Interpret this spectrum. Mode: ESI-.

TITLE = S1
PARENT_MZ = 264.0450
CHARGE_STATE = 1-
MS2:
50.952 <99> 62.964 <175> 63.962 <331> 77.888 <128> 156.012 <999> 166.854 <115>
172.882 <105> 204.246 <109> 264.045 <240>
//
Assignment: [M-H]- of C11H11N3O3S; best candidate, uncertain: 5-Hydroxysulfapyridine, Nc1ccc(S(=O)(=O)Nc2ccc(O)cn2)cc1. Retention 5.6 min. Collision energy 35.
Candidates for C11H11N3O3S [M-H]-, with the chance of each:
5-Hydroxysulfapyridine, Nc1ccc(S(=O)(=O)Nc2ccc(O)cn2)cc1 (57%)
other (43%)
Annotated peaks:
m/z 264.045 C11H10N3O3S- precursor
m/z 156.012 C6H6NO2S-

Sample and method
Source: Homo sapiens
MS platform: Thermo Fusion Tribrid Orbitrap
Material: colon biopsy
Clinical group: ulcerative colitis
Treatment: before FMT-AID
This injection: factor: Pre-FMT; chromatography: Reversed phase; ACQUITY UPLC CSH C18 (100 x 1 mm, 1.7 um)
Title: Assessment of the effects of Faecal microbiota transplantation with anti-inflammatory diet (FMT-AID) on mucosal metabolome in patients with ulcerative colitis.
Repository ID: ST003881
